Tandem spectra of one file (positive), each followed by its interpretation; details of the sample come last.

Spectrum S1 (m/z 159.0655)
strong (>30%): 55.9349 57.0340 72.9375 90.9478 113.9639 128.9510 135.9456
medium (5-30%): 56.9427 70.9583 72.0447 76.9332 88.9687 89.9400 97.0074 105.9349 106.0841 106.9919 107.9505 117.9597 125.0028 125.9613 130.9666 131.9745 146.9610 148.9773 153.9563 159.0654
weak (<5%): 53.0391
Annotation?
Ion formula probably C7H11O4+. A better scan would help confirm this. Much of the strong signal is not assigned to this ion. Retention time: 116 s.

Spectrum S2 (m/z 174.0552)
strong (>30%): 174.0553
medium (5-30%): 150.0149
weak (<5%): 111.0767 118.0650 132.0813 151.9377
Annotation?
Ion formula probably C10H8NO2+. A better scan would help confirm this. Retention time: 116 s.

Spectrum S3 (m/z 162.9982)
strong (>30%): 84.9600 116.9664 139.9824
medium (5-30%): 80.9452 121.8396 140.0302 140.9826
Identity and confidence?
Reads as inorganic or metal-containing ion. Confidence 0.80. Retention time: 117 s.

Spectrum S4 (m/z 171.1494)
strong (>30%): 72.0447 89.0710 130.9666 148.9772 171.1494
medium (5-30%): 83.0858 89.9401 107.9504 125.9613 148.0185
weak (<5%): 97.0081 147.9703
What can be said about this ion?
Ion formula probably C9H19N2O+. Retention time: 118 s.

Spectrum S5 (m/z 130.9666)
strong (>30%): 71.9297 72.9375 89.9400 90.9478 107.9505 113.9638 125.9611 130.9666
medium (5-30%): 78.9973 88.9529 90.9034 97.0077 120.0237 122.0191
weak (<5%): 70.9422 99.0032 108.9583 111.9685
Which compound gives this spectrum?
Likely iron adduct ion: FeC2H5NO2+. Confidence 0.97. Retention time: 124 s.

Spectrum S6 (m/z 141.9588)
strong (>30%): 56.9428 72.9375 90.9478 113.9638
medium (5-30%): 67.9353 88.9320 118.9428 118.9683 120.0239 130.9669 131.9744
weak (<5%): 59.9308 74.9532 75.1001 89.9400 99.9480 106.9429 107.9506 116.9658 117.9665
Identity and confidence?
Reads as inorganic or metal-containing ion. Confidence 0.80. Retention time: 128 s.

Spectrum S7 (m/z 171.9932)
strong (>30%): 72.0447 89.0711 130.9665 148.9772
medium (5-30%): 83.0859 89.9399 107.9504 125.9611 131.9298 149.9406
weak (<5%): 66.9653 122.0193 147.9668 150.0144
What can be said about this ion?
Reads as inorganic or metal-containing ion. Confidence 0.80. Retention time: 129 s.

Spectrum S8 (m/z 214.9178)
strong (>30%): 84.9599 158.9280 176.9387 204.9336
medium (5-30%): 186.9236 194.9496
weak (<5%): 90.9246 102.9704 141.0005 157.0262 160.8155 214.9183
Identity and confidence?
Reads as inorganic or metal-containing ion. Confidence 0.80. Retention time: 131 s.

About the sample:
Source: Mus musculus
Instrument: Q Exactive
Preparation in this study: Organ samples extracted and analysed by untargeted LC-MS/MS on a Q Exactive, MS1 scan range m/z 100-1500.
Sample metadata: material: lung; sex: female
Project: ABX 3D Mouse Plates 22-28
